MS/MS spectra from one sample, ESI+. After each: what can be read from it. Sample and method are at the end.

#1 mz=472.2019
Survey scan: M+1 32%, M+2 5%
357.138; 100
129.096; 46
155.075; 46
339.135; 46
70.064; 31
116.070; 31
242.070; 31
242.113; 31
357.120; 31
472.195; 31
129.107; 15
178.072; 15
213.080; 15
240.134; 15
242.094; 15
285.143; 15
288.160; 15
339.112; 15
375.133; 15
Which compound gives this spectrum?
Fragments with one fitting formula: 116.070 C5H10NO2+, 70.064 C4H8N+. Possible markers: 70.064 (proline immonium). RT = 7.4 min

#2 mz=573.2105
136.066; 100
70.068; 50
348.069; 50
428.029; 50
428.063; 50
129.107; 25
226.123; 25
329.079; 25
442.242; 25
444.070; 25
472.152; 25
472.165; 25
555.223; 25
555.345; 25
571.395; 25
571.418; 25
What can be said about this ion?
Best ion formula, uncertain: C20H34N6NaO12+. Another ion of the same compound would help confirm this. The spectrum may be mixed. RT = 7.2 min

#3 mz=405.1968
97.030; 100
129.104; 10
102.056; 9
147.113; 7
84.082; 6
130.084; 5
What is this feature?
Fragments with one fitting formula: 102.056 C4H8NO2+, 84.082 C5H10N+. The spectrum may be mixed. RT = 7.3 min

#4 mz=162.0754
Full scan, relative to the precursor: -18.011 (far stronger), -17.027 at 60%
43.017; 100 (C2H3O+)
84.044; 100 (C4H6NO+ loss of C2H6O3)
56.047; 50
58.063; 50
70.065; 50 (C4H8N+ loss of C2H4O4)
102.090; 50
103.042; 50
Annotation?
Best ion formula, uncertain: C6H12NO4+. Estimated probability 0.71. RT = 7.3 min

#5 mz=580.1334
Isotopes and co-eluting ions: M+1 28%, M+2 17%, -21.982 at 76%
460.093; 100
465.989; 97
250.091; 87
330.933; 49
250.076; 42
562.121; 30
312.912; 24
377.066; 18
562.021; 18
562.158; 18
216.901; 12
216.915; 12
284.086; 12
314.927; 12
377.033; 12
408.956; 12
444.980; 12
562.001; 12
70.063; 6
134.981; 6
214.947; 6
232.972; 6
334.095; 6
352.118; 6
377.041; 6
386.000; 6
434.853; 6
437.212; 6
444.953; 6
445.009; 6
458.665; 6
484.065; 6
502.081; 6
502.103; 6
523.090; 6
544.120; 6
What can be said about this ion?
Mass differences fit H2O to 562.121. RT = 7.2 min

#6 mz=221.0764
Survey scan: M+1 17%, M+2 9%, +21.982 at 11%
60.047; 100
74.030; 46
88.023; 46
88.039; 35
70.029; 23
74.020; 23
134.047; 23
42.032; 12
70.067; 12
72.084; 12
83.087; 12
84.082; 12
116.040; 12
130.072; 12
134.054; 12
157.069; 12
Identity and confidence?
Fragments with one fitting formula: 88.039 C3H6NO2+, 70.029 C3H4NO+, 42.032 C2H4N+. RT = 7.3 min

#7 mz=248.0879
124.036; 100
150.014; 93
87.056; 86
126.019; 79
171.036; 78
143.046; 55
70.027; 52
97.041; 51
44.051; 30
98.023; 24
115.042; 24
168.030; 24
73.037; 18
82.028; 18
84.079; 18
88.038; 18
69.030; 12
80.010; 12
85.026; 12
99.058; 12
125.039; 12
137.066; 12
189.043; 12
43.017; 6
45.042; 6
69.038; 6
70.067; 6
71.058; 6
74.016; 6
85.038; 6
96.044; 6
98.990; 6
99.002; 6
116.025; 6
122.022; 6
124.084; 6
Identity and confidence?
Fragments with one fitting formula: 126.019 C5H4NO3+, 98.023 C4H4NO2+, 97.041 C4H5N2O+, 88.038 C3H6NO2+, 87.056 C3H7N2O+, 43.017 C2H3O+. RT = 7.3 min

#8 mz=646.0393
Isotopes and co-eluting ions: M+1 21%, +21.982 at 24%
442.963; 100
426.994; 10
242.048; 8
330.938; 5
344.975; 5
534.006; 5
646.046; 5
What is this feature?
Reads as inorganic or metal-containing ion. Estimated probability 0.80. RT = 7.3 min

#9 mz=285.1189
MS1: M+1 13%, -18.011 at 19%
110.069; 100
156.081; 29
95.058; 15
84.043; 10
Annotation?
Best ion formula, uncertain: C11H17N4O5+. The call may need more than this one scan. RT = 7.3 min

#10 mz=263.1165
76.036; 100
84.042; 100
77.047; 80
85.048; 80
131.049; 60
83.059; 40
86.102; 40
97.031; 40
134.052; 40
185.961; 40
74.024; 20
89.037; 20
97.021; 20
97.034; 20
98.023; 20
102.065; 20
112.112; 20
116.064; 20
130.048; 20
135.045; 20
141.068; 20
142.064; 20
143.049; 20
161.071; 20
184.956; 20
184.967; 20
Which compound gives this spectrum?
Fragments with one fitting formula: 112.112 C7H14N+, 98.023 C4H4NO2+, 74.024 C2H4NO2+. RT = 7.3 min

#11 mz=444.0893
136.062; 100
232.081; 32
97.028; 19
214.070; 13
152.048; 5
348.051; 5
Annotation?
Tentative formulas, best first: C17H22N3O7S2+ (93% of fragment height). RT = 7.3 min

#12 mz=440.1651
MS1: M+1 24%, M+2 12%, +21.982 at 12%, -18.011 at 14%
182.076; 100 (C4H12N3O5+)
136.079; 80
213.124; 80 (C10H17N2O3+)
165.051; 60 (C4H9N2O5+)
214.126; 60
130.052; 40
259.098; 40 (C15H15O4+)
293.109; 40
294.094; 40 (C9H16N3O8+)
311.123; 40 (C14H19N2O6+)
70.062; 20
71.063; 20
84.042; 20
110.070; 20 (C5H8N3+)
123.045; 20
202.078; 20
202.098; 20 (C11H12N3O+)
213.138; 20 (C14H17N2+)
241.087; 20 (C15H13O3+)
248.080; 20
294.113; 20
Best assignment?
Best ion formula, uncertain: C19H26N3O9+. Estimated probability 0.88. RT = 7.4 min.
Chance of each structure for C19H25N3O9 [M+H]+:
Glu-Glu-Tyr, NC(CCC(=O)O)C(=O)NC(CCC(=O)O)C(=O)NC(Cc1ccc(O)cc1)C(=O)O, p=13%
NC(CCC(=O)NC(CCC(=O)NC(Cc1ccc(O)cc1)C(=O)O)C(=O)O)C(=O)O (in silico), p=8%
Glu-Tyr-Glu, NC(CCC(=O)O)C(=O)NC(Cc1ccc(O)cc1)C(=O)NC(CCC(=O)O)C(=O)O, p=6%
NC(CCC(=O)NC(CCC(=O)O)C(=O)NC(Cc1ccc(O)cc1)C(=O)O)C(=O)O (in silico), p=4%
not listed, p=69%

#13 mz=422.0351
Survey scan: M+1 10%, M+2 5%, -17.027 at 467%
97.027; 100
227.071; 4 (C6H17N2O3P2+)
What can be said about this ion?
Likely Uridine 5'-diphosphate, O=c1ccn(C2OC(COP(=O)(O)OP(=O)(O)O)C(O)C2O)c(=O)[nH]1 (C9H14N2O12P2, [M+NH4]+). Estimated probability 0.88. RT = 7.3 min.
Chance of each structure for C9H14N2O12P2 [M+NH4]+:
Uridine 5'-diphosphate, O=c1ccn(C2OC(COP(=O)(O)OP(=O)(O)O)C(O)C2O)c(=O)[nH]1, p=88%
not listed, p=12%

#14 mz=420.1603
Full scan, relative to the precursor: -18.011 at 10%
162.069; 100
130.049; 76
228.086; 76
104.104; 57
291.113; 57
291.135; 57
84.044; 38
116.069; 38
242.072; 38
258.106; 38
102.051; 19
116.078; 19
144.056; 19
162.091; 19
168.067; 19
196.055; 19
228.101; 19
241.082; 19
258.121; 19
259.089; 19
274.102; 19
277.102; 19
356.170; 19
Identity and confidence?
Mass differences fit C6H10O4 to 274.102, C6H10O5 to 258.106. Fragments with one fitting formula: 84.044 C4H6NO+. Possible markers: 84.044 (glutamate or glutamine fragment). RT = 7.4 min

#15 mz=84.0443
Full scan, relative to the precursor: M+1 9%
56.050; 100 (C3H6N+ loss of CO)
41.037; 50 (C3H5+ loss of HNCO)
Best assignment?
The ion is C4H6NO+. Estimated probability 1.00. RT = 7.4 min

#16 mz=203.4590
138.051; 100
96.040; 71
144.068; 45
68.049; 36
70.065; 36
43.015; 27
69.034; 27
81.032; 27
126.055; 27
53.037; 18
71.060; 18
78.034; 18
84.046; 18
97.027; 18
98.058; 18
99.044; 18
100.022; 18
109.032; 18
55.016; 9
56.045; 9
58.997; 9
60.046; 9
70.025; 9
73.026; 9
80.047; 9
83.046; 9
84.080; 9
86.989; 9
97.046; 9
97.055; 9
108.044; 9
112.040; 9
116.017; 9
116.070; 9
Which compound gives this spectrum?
No annotation. The spectrum may be mixed. RT = 7.3 min

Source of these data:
Organism or sample type: Homo sapiens
MS platform: ABI Sciex 6600 TripleTOF
Strain: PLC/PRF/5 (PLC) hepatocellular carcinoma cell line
Material: Cultured cells
Genotype: wild type
Run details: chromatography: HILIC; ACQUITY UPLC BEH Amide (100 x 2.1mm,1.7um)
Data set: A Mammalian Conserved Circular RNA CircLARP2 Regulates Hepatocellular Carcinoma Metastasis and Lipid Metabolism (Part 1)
